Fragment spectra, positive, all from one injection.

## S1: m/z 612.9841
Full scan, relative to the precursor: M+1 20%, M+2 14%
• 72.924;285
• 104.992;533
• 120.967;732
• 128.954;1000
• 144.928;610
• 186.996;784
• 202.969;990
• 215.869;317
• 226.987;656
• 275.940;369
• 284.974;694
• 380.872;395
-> Likely inorganic or metal-containing ion. (p = 0.80). tR 0.4 min.

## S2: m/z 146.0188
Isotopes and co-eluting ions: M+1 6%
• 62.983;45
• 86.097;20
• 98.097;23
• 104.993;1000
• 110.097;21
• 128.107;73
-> Reads as salt cluster ion (C4H6NO2Na2+). (p = 0.97). tR 0.4 min.

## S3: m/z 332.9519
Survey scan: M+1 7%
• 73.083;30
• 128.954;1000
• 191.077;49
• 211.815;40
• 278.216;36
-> Likely inorganic or metal-containing ion. (p = 0.65). tR 0.4 min.

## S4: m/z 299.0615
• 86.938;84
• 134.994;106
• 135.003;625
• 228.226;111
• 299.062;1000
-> Best ion formula, uncertain: C12H16N2O3PS+. A better scan would help confirm this. (p = 0.71) The spectrum may be mixed. tR 0.5 min.

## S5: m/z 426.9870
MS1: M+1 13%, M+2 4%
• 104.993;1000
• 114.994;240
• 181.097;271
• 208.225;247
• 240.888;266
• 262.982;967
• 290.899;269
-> Likely inorganic or metal-containing ion. A better scan would help confirm this. (p = 0.77). tR 0.6 min.

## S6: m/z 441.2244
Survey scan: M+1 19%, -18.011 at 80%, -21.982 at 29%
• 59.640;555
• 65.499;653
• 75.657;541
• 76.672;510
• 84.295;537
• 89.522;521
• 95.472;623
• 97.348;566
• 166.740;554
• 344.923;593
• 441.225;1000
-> Best ion formula, uncertain: C24H34NaO6+. A better scan would help confirm this. Much of the strong signal is not assigned to this ion. tR 0.6 min.

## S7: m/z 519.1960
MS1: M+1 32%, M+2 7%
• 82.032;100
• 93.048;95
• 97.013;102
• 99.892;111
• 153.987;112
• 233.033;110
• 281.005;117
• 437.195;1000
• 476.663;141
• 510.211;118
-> Likely siloxane background ion. A better scan would help confirm this. (p = 0.93). tR 0.5 min.

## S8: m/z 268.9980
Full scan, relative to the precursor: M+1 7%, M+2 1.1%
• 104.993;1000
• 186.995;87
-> Reads as salt cluster ion (C6H9O6Na4+). (p = 0.97). tR 0.5 min.

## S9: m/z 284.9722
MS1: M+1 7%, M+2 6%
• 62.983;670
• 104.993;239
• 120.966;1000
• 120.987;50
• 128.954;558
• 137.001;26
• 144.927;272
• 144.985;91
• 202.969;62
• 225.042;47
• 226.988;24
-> Likely inorganic or metal-containing ion. (p = 0.80). tR 0.4 min.

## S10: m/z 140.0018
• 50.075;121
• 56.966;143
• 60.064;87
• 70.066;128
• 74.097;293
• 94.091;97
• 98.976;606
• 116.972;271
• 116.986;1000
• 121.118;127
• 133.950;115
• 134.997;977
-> Likely inorganic or metal-containing ion. (p = 0.80) The spectrum may be mixed. tR 0.6 min.

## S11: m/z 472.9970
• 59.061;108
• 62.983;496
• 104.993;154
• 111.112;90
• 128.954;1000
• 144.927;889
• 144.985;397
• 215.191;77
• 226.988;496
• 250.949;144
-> Likely inorganic or metal-containing ion. (p = 0.80) The spectrum may be mixed. tR 0.4 min.

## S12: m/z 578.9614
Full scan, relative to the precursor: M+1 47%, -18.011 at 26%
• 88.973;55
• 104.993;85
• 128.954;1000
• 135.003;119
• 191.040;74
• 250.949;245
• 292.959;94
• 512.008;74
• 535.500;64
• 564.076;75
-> Likely inorganic or metal-containing ion. (p = 0.80). tR 0.4 min.

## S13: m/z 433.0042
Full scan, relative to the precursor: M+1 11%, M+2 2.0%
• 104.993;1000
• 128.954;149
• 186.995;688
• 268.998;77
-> Reads as salt cluster ion (C10H15O10Na6+). (p = 0.87). tR 0.4 min.

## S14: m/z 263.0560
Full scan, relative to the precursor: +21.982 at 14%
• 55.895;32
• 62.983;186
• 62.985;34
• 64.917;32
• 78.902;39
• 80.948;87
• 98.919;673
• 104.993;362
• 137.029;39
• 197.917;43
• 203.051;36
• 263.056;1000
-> Likely inorganic or metal-containing ion. (p = 0.80). tR 0.4 min.

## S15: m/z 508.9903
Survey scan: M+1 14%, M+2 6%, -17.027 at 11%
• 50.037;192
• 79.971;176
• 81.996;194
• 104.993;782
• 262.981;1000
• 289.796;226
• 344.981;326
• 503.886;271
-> Likely inorganic or metal-containing ion. (p = 0.80). tR 0.6 min.

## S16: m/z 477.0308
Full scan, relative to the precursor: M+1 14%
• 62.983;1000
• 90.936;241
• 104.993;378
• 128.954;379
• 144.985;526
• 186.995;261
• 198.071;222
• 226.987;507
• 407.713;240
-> Likely inorganic or metal-containing ion. (p = 0.80). tR 0.5 min.

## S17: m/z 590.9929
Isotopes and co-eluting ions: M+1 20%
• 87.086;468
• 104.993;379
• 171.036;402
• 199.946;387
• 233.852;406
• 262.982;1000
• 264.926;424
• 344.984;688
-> Likely inorganic or metal-containing ion. (p = 0.65). tR 0.6 min.

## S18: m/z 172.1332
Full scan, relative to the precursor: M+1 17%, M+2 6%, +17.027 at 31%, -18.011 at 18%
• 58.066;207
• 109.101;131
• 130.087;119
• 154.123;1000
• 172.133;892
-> Likely formula C9H17NO2 ([M+H]+, ion C9H18NO2+). (p = 0.85). tR 0.5 min.
Peaks:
58.066 C3H8N+ loss of C6H10O2
109.101 C8H13+ loss of CH5NO2
130.087 C6H12NO2+ loss of C3H6
154.123 C9H16NO+ loss of H2O
172.133 C9H18NO2+ precursor

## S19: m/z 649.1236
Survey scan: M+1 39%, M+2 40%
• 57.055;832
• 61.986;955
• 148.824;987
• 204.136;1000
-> Likely inorganic or metal-containing ion. A better scan would help confirm this. (p = 0.78). tR 0.4 min.

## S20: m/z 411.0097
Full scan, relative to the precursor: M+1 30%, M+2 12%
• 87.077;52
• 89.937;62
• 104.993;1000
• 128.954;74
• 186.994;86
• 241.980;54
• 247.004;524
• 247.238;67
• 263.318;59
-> Unassigned. tR 0.5 min.

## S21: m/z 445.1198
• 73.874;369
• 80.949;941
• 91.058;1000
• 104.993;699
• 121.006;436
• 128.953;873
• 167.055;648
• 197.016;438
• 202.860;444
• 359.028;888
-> [M+K]+ of C20H26N2O5S; a weak lead is alacepril, CC(=O)SCC(C)C(=O)N1CCCC1C(=O)NC(Cc1ccccc1)C(=O)O or something close to it. (p = 0.61) The spectrum may be mixed. tR 0.4 min.
Peaks:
91.058 C4H11S+
197.016 C6H10KN2OS+
Candidates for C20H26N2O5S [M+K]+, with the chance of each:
alacepril, CC(=O)SCC(C)C(=O)N1CCCC1C(=O)NC(Cc1ccccc1)C(=O)O (0.45)
something else (0.55)

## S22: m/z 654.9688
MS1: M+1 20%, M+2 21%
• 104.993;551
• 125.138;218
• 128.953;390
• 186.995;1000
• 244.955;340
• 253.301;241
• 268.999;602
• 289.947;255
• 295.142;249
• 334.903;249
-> Reads as salt cluster ion (C14H21O14ClNa9+). (p = 0.64). tR 0.5 min.

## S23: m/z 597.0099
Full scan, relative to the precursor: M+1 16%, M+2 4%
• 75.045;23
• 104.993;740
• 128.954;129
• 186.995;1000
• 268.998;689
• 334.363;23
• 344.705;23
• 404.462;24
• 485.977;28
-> Reads as salt cluster ion (C14H21O14Na8+). (p = 0.94). tR 0.5 min.

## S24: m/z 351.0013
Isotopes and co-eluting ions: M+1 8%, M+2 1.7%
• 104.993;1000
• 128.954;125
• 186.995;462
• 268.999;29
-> Reads as salt cluster ion (C8H12O8Na5+). (p = 0.97). tR 0.5 min.

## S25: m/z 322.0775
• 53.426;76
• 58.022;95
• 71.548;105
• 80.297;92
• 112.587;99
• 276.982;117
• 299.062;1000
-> Likely siloxane background ion. A better scan would help confirm this. (p = 0.93). tR 0.6 min.

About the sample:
Sample origin: Homo sapiens
MS platform: Thermo Scientific Q Exactive Orbitrap
This injection: material: cerebrospinal fluid; method: lipidomics positive mode; clinical group: secondary progressive multiple sclerosis; treatment: intracerebroventricular transplantation of allogeneic neural stem cells; time: run-in start (before transplantation); time group: START
Title: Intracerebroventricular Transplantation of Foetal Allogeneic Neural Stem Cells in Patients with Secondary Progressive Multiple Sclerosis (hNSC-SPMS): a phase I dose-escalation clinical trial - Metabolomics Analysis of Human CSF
